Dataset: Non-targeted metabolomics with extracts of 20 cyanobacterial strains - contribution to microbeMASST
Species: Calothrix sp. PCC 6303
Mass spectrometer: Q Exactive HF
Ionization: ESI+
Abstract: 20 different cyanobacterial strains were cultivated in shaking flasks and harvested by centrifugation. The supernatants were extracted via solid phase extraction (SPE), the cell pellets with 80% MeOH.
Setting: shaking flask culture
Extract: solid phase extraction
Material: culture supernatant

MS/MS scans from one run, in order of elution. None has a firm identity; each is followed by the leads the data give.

{"id": "S1", "z": "1+", "retention_time_s": 684, "prec_mz": 354.3001, "data": [[59.9995,5],[69.0703,9,"C5H9+"],[79.0213,6],[86.0969,100,"C5H12N+"],[95.0163,8],[95.8921,6],[117.0736,7],[132.1018,43,"C6H14NO2+"],[218.9971,7],[220.7489,12]]}
-> C21H40NO3+; most likely C21H39NO3 as [M+H]+. No structure assigned. Class: Carboxylic acids and derivatives.

{"id": "S2", "z": "1+", "retention_time_s": 685, "prec_mz": 406.2943, "data": [[57.0704,4,"C4H9+"],[72.9213,4],[74.0970,100,"C4H12N+"],[219.9566,12],[265.0502,5],[406.2942,29,"C24H40NO4+ precursor"]]}
-> Best ion formula, uncertain: C24H40NO4+. Another ion of the same compound would help confirm this.

{"id": "S3", "z": "1+", "retention_time_s": 688, "prec_mz": 401.3735, "data": [[57.0704,12,"C4H9+"],[74.0970,100,"C4H12N+"],[124.0871,5],[192.0960,5],[259.0105,5],[303.3292,7],[312.2972,8]]}
-> Best ion formula, uncertain: C23H49N2O3+.

{"id": "S4", "z": "1+", "retention_time_s": 688, "prec_mz": 392.2769, "data": [[74.0969,11,"C4H12N+"],[218.8460,8],[260.1986,7,"C15H27NNaO+ (loss of C6H12O3)"],[279.1929,42,"C15H28NaO3+ (loss of C6H11NO)"],[303.3136,4],[392.2768,100,"C21H39NNaO4+ precursor"]]}
-> Best ion formula, uncertain: C21H39NNaO4+.

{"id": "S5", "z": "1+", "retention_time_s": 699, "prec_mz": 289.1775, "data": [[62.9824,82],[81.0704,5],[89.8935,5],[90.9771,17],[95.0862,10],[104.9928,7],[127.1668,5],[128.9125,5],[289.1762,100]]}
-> Low-mass fragments fit 95.0862 C7H11+, 81.0704 C6H9+.

{"id": "S6", "z": "1+", "retention_time_s": 700, "prec_mz": 414.3002, "data": [[57.0705,10,"C4H9+"],[74.0970,100,"C4H12N+"],[80.8946,4],[81.9181,5],[150.8558,4],[219.9639,14],[224.7796,4],[411.6933,5]]}
-> Best ion formula, uncertain: C26H40NO3+.

{"id": "S7", "z": "1+", "retention_time_s": 701, "prec_mz": 174.1278, "data": [[57.0705,2,"C4H9+ (loss of C8H7N)"],[106.0656,2,"C7H8N+ (loss of C5H8)"],[118.0653,14,"C8H8N+ (loss of C4H8)"],[132.0808,27,"C9H10N+ (loss of C3H6)"],[134.0960,2,"C9H12N+ (loss of C3H4)"],[144.0804,3,"C10H10N+ (loss of C2H6)"],[145.0887,4,"C10H11N+•"],[146.0961,21,"C10H12N+ (loss of C2H4)"],[148.9767,2],[157.1009,2,"C12H13+ (loss of NH3)"],[158.0959,3,"C11H12N+ (loss of CH4)"],[159.1040,6,"C11H13N+•"],[169.0346,3],[174.1276,100,"C12H16N+ precursor"]]}
-> [M+H]+ of C12H15N, probably 2,2,4-Trimethyl-1,2-dihydroquinoline, CC1=CC(C)(C)Nc2ccccc21. Class: Quinolines and derivatives.
Candidates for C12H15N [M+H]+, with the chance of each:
  2,2,4-Trimethyl-1,2-dihydroquinoline, CC1=CC(C)(C)Nc2ccccc21 (0.85)
  none of these (0.15)

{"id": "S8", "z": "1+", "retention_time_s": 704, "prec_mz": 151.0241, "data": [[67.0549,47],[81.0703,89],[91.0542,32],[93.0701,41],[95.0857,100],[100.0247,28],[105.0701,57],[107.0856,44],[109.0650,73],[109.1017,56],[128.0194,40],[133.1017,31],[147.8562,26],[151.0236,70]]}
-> Unknown.

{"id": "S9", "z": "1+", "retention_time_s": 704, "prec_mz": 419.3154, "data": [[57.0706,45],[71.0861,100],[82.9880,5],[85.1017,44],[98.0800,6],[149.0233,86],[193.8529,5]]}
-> Low-mass fragments fit 149.0233 C8H5O3+, 85.1017 C6H13+, 71.0861 C5H11+. Commonly read as 149.0233 (phthalate), though other structures fit.

{"id": "S10", "z": "1+", "retention_time_s": 705, "prec_mz": 283.2016, "data": [[86.0969,14,"C5H12N+ (loss of C10H15NO3)"],[100.1125,100,"C6H14N+ (loss of C9H13NO3)"],[128.1071,21,"C7H14NO+ (loss of C8H13NO2)"],[268.9775,26]]}
-> Best ion formula, uncertain: C15H27N2O3+. This spectrum alone may not be enough to confirm it.

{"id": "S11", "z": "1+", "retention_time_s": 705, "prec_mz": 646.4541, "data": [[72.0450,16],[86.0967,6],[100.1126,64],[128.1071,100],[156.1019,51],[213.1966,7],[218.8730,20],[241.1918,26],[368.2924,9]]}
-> Low-mass fragments fit 156.1019 C8H14NO2+, 128.1071 C7H14NO+, 100.1126 C6H14N+, 86.0967 C5H12N+, 72.0450 C3H6NO+.

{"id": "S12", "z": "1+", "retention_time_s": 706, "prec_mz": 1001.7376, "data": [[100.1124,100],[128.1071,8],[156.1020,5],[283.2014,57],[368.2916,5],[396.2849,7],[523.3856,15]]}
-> Low-mass fragments fit 156.1020 C8H14NO2+, 128.1071 C7H14NO+, 100.1124 C6H14N+.

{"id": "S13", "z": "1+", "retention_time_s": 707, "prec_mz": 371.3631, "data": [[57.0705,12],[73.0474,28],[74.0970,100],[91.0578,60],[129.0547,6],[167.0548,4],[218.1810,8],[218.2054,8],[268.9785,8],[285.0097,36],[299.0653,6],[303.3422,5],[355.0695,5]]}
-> Low-mass fragments fit 129.0547 C6H9O3+, 74.0970 C4H12N+.

{"id": "S14", "z": "1+", "retention_time_s": 711, "prec_mz": 306.1155, "data": [[204.0471,5],[217.0188,4],[232.0426,100,"C12H10NO2S+ (loss of C4H10O)"],[246.0575,5],[288.1049,95,"C16H18NO2S+ (loss of H2O)"],[306.1157,44,"C16H20NO3S+ precursor"]]}
-> C16H20NO3S+; most likely C16H19NO3S as [M+H]+. No structure assigned.

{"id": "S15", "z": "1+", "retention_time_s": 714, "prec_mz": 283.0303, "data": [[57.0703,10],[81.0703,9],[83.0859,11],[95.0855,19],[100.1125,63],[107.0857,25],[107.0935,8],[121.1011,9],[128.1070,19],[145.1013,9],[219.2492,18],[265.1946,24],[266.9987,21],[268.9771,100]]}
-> Likely inorganic or metal-containing ion. This scan alone may not settle the call.

{"id": "S16", "z": "1+", "retention_time_s": 715, "prec_mz": 352.2481, "data": [[57.0704,15,"C4H9+"],[74.0971,100,"C4H12N+"],[147.0562,5],[218.9446,20],[303.3431,8],[310.3611,5]]}
-> Best ion formula, uncertain: C20H34NO4+.

{"id": "S17", "z": "1+", "retention_time_s": 716, "prec_mz": 279.1590, "data": [[57.0706,25,"C4H9+"],[67.0548,7,"C5H7+"],[71.0861,5,"C5H11+"],[81.0704,11,"C6H9+ (loss of C10H14O4)"],[95.0859,9,"C7H11+ (loss of C9H12O4)"],[109.0655,5,"C7H9O+ (loss of C9H14O3)"],[109.1015,5,"C8H13+ (loss of C8H10O4)"],[149.0233,100,"C8H5O3+ (loss of C8H18O)"]]}
-> [M+H]+ of C16H22O4; a weak lead is Dibutyl phthalate, CCCCOC(=O)c1ccccc1C(=O)OCCCC or something close to it. Class: Benzene and substituted derivatives.
Candidates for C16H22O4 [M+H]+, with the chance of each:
  Dibutyl phthalate, CCCCOC(=O)c1ccccc1C(=O)OCCCC (0.66)
  Diisobutyl phthalate, CC(C)COC(=O)c1ccccc1C(=O)OCC(C)C (0.06)
  none of these (0.28)

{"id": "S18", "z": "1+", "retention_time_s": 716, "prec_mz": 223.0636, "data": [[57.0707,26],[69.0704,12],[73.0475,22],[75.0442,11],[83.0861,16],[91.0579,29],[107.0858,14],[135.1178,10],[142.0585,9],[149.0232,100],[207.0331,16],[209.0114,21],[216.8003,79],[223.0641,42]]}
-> Low-mass fragments fit 107.0858 C8H11+, 83.0861 C6H11+, 75.0442 C3H7O2+, 69.0704 C5H9+.

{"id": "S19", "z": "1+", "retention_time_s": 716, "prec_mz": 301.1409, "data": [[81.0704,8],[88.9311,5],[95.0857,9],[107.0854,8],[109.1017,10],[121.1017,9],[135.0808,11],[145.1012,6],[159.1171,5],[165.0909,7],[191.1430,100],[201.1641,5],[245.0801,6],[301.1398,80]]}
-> Tentative formulas, best first: C16H22NaO4+ (74% of fragment height). Low-mass fragments fit 159.1171 C12H15+, 145.1012 C11H13+, 135.0808 C9H11O+, 121.1017 C9H13+, 109.1017 C8H13+, 107.0854 C8H11+, 95.0857 C7H11+, 81.0704 C6H9+.

{"id": "S20", "z": "1+", "retention_time_s": 726, "prec_mz": 254.2476, "data": [[55.0549,30,"C4H7+ (loss of C12H25NO)"],[57.0705,55,"C4H9+ (loss of C12H23NO)"],[69.0705,87,"C5H9+ (loss of C11H23NO)"],[71.0861,32,"C5H11+ (loss of C11H21NO)"],[81.0704,36,"C6H9+ (loss of C10H23NO)"],[83.0860,100,"C6H11+ (loss of C10H21NO)"],[95.0859,33,"C7H11+ (loss of C9H21NO)"],[97.1015,69,"C7H13+ (loss of C9H19NO)"],[100.0760,28,"C5H10NO+ (loss of C11H22)"],[114.0915,29,"C6H12NO+ (loss of C10H20)"],[121.1013,27,"C9H13+ (loss of C7H19NO)"],[135.1168,31,"C10H15+ (loss of C6H17NO)"],[219.2105,36,"C16H27+ (loss of H2O + NH3)"],[254.2475,53,"C16H32NO+ precursor"]]}
-> C16H32NO+; most likely C16H31NO as [M+H]+. No structure assigned. Class: Fatty Acyls.

{"id": "S21", "z": "1+", "retention_time_s": 728, "prec_mz": 241.2161, "data": [[55.0549,32,"C4H7+ (loss of C11H22O2)"],[57.0704,33,"C4H9+ (loss of C11H20O2)"],[69.0705,100,"C5H9+ (loss of C10H20O2)"],[81.0705,35,"C6H9+ (loss of C9H20O2)"],[83.0862,61,"C6H11+ (loss of C9H18O2)"],[93.0702,26,"C7H9+ (loss of C8H20O2)"],[95.0860,44,"C7H11+ (loss of C8H18O2)"],[97.1015,45,"C7H13+ (loss of C8H16O2)"],[107.0863,33,"C8H11+ (loss of C7H18O2)"],[109.1015,36,"C8H13+ (loss of C7H16O2)"],[111.1172,28,"C8H15+ (loss of C7H14O2)"],[121.1014,41,"C9H13+ (loss of C6H16O2)"],[135.1172,37],[191.1796,48,"C14H23+ (loss of CH6O2)"]]}
-> C15H29O2+; most likely C15H28O2 as [M+H]+. No structure assigned. Class: Fatty Acyls.

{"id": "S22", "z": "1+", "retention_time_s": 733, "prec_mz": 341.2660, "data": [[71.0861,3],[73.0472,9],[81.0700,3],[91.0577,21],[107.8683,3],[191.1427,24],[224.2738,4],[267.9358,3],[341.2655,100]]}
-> Ion formula C18H38NaO4+; adduct and structure open. Another ion of the same compound would help confirm this.

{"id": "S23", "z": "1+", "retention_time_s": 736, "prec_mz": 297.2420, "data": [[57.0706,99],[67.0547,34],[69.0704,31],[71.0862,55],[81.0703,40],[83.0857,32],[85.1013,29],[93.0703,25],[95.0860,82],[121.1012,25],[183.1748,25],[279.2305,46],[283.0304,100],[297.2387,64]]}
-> Low-mass fragments fit 121.1012 C9H13+, 95.0860 C7H11+, 93.0703 C7H9+, 85.1013 C6H13+, 83.0857 C6H11+, 81.0703 C6H9+, 69.0704 C5H9+, 67.0547 C5H7+.

{"id": "S24", "z": "1+", "retention_time_s": 737, "prec_mz": 242.2477, "data": [[57.0705,10,"C4H9+ (loss of C11H23NO)"],[74.0605,4,"C3H8NO+ (loss of C12H24)"],[88.0761,13,"C4H10NO+ (loss of C11H22)"],[102.0915,12,"C5H12NO+ (loss of C10H20)"],[193.0509,4],[216.9635,28],[242.2476,100,"C15H32NO+ precursor"]]}
-> C15H32NO+; most likely C15H31NO as [M+H]+. No structure assigned.
Candidates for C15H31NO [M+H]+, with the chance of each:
  Pentadecanamide, CCCCCCCCCCCCCCC(N)=O (0.34)
  N-(propan-2-yl)dodecanamide, CCCCCCCCCCCC(=O)NC(C)C (0.05)
  none of these (0.61)

{"id": "S25", "z": "1+", "retention_time_s": 737, "prec_mz": 280.2632, "data": [[55.0549,35,"C4H7+"],[57.0705,25,"C4H9+"],[67.0548,48,"C5H7+"],[69.0705,78,"C5H9+"],[81.0704,95,"C6H9+ (loss of C12H25NO)"],[83.0860,74,"C6H11+ (loss of C12H23NO)"],[95.0859,100,"C7H11+ (loss of C11H23NO)"],[97.1015,50,"C7H13+ (loss of C11H21NO)"],[109.1015,64,"C8H13+ (loss of C10H21NO)"],[121.1014,25,"C9H13+ (loss of C9H21NO)"],[123.1170,36,"C9H15+ (loss of C9H19NO)"],[245.2264,54,"C18H29+ (loss of H2O + NH3)"],[263.2367,61,"C18H31O+ (loss of NH3)"],[280.2634,34,"C18H34NO+ precursor"]]}
-> Tentatively the lipid FA 18:2 amide (C18H33NO, [M+H]+).

{"id": "S26", "z": "1+", "retention_time_s": 740, "prec_mz": 313.2734, "data": [[57.0343,23,"C3H5O+"],[57.0706,100,"C4H9+"],[67.0548,13,"C5H7+"],[69.0706,18,"C5H9+"],[71.0861,74,"C5H11+"],[81.0705,24,"C6H9+"],[83.0859,19,"C6H11+"],[85.1016,37,"C6H13+"],[95.0859,37,"C7H11+"],[97.1014,13,"C7H13+"],[109.1015,14,"C8H13+"],[216.7961,49],[303.3215,13],[313.2740,51,"C19H37O3+ precursor"]]}
-> Probably MG 16:0, C19H38O4, as [M+H-H2O]+.

{"id": "S27", "z": "1+", "retention_time_s": 743, "prec_mz": 334.1468, "data": [[89.9796,5],[143.9594,6],[152.1371,5],[204.0478,8,"C11H10NOS+ (loss of C7H14O2)"],[218.7463,15],[232.0425,86,"C12H10NO2S+ (loss of C6H14O)"],[303.3345,9],[316.1367,100,"C18H22NO2S+ (loss of H2O)"],[334.1467,20,"C18H24NO3S+ precursor"]]}
-> C18H24NO3S+; most likely C18H23NO3S as [M+H]+. No structure assigned.

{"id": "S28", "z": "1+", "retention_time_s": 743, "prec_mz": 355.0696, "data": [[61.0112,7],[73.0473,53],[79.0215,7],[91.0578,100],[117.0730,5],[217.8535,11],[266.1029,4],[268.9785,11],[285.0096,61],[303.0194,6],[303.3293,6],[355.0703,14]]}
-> Likely siloxane background ion.

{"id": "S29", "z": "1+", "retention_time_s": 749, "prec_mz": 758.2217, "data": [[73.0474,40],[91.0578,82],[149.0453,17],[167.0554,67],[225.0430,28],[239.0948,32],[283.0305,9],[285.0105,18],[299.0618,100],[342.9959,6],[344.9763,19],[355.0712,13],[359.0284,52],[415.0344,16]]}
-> Likely siloxane background ion.
